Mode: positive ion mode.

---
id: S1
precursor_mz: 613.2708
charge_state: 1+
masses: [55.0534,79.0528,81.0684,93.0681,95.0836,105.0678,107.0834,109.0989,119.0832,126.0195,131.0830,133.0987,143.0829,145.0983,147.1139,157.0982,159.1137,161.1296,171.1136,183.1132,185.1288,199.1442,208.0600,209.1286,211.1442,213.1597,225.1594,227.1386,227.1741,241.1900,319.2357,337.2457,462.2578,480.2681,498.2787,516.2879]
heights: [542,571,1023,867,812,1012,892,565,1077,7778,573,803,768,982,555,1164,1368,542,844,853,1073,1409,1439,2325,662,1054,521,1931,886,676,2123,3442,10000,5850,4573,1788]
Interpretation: Tentative composition C26H47N2O10S2+. What was isolated is the M+2 isotope of that ion. Estimated probability 0.62. Observed at 5.0 min.

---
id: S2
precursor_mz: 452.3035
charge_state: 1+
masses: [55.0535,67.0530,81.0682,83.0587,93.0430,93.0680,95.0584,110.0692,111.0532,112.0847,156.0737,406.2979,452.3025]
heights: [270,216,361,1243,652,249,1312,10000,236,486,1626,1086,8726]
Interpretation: Neutral losses: CH2O2 to 406.2979. Tentative composition C24H40N3O5+. What was isolated is the M+2 isotope of that ion. Observed at 5.0 min.

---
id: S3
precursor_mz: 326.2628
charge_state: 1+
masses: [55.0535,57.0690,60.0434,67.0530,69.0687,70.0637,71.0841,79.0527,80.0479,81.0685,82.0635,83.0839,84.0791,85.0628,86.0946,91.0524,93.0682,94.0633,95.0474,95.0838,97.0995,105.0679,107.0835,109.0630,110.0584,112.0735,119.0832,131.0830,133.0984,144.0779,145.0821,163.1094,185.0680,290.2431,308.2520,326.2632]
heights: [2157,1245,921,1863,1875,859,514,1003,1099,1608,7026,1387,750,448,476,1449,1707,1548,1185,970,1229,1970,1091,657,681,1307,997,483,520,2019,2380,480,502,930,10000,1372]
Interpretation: Neutral losses: H2O to 308.2520. Small ions: 55.0535 C4H7+. Observed at 5.0 min.

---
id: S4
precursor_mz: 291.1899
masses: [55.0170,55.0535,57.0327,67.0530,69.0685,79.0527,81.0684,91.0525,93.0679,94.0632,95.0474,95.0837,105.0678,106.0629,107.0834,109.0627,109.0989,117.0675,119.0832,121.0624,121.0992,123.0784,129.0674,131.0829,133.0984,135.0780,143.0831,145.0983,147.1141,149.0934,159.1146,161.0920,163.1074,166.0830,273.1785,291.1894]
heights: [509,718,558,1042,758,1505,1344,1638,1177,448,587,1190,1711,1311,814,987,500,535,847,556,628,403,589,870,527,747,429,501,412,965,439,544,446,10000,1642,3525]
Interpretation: Neutral losses: H2O to 273.1785. Small ions: 161.0920 C6H13N2O3+, 57.0327 C3H5O+, 55.0535 C4H7+. Ranked ion formulas (unconfirmed): C13H27N2O5+, score 0.15. Observed at 5.0 min.

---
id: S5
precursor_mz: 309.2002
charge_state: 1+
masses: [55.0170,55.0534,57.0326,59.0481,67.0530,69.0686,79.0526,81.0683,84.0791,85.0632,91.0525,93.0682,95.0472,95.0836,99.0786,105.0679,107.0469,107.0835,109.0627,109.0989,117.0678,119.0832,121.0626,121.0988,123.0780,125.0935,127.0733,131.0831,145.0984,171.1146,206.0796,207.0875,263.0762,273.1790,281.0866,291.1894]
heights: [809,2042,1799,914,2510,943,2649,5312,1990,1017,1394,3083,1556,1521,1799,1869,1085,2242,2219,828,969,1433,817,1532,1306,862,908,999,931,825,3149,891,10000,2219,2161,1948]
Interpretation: Neutral losses: H2O to 291.1894, 2 H2O to 273.1790. Observed at 5.0 min.

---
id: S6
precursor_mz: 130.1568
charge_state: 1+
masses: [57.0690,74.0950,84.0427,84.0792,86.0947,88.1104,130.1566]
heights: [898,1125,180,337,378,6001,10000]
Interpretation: Neutral losses: C3H6 to 88.1104, C4H8 to 74.0950. Observed at 5.0 min.

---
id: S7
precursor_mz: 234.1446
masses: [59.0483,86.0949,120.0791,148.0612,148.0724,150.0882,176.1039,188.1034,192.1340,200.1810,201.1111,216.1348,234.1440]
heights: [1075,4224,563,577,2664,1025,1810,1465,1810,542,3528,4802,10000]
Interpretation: Neutral losses: H2O to 216.1348, C2H2O to 192.1340, C2H6O to 188.1034. Small ions: 148.0612 C6H6N5+. Observed at 5.1 min.

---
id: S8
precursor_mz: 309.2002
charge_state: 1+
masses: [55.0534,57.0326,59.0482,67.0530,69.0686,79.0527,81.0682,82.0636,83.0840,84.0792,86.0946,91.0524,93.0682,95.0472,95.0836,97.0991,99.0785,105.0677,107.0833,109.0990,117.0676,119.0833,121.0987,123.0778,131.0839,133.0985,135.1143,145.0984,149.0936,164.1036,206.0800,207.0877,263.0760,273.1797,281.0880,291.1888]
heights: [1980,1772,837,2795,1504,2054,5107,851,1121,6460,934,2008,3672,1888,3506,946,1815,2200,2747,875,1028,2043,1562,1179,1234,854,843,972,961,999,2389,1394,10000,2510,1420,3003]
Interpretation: Neutral losses: H2O to 291.1888, 2 H2O to 273.1797. Observed at 5.1 min.

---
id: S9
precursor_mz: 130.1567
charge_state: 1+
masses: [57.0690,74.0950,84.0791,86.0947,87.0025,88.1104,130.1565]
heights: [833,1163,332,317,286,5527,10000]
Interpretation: Neutral losses: C3H6 to 88.1104, C4H8 to 74.0950. Observed at 5.1 min.

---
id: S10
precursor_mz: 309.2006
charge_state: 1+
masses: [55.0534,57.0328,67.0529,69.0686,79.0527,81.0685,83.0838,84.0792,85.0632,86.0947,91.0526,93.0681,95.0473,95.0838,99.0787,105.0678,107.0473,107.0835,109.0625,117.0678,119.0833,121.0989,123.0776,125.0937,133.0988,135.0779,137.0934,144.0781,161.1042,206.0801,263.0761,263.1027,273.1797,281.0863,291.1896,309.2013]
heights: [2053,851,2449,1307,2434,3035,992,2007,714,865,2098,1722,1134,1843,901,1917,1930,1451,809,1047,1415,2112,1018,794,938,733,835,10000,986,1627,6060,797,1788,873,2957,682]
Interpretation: Neutral losses: H2O to 291.1896, 2 H2O to 273.1797. Small ions: 57.0328 C3H5O+, 55.0534 C4H7+. Observed at 5.1 min.

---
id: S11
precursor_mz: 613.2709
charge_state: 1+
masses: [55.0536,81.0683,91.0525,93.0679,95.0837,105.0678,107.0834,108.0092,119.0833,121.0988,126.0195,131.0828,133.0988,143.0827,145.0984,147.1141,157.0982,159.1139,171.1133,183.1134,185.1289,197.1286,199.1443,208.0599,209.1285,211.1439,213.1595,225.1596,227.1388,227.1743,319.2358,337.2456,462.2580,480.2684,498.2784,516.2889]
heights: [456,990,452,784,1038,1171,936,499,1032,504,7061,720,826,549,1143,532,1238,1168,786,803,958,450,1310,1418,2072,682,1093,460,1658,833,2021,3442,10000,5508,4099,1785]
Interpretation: Tentative composition C26H47N2O10S2+. What was isolated is the M+2 isotope of that ion. Observed at 5.1 min.

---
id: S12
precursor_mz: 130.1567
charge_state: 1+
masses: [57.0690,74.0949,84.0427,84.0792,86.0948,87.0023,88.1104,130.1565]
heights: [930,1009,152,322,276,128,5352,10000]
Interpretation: Neutral losses: C3H6 to 88.1104, C4H8 to 74.0949. Observed at 5.2 min.

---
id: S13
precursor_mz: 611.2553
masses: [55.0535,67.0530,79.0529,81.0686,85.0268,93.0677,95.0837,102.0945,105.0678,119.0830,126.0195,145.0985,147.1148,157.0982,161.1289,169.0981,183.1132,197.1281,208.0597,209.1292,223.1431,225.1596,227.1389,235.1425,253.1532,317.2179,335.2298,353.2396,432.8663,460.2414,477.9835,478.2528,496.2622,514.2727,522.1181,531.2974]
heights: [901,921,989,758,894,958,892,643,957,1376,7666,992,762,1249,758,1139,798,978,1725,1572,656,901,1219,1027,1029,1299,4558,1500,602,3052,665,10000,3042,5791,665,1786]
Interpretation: Neutral losses: SO3 to 531.2974. Small ions: 55.0535 C4H7+. Observed at 5.2 min.

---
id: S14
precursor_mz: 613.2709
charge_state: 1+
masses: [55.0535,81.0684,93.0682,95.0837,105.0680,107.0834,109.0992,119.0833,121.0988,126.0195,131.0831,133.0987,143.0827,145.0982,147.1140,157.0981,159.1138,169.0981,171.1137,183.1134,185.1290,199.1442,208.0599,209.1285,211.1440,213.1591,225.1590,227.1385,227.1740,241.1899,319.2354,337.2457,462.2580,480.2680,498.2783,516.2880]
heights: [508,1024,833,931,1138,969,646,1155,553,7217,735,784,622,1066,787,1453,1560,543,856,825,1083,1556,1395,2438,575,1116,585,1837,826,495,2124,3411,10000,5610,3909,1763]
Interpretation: Tentative composition C26H47N2O10S2+. What was isolated is the M+2 isotope of that ion. Observed at 5.2 min.

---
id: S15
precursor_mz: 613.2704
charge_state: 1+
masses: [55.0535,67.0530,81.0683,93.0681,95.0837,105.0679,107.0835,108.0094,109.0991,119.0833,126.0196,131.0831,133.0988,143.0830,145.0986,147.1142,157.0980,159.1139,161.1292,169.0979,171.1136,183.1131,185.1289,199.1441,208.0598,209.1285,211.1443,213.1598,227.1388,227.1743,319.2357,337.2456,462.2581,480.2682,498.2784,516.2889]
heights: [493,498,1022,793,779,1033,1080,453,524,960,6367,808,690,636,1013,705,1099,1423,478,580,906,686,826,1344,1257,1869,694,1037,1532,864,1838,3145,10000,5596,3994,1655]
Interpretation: Tentative composition C26H47N2O10S2+. What was isolated is the M+2 isotope of that ion. Observed at 5.3 min.

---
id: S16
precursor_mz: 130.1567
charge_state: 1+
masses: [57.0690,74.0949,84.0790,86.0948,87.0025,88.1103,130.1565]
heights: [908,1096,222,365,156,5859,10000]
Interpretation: Neutral losses: C3H6 to 88.1103, C4H8 to 74.0949. Observed at 5.3 min.

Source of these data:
Source: Mus musculus
Acquired on: Q Exactive
Sample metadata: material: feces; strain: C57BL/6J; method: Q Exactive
Data set: Hyperglycemic Gut Antibiotic Resilience
Keywords: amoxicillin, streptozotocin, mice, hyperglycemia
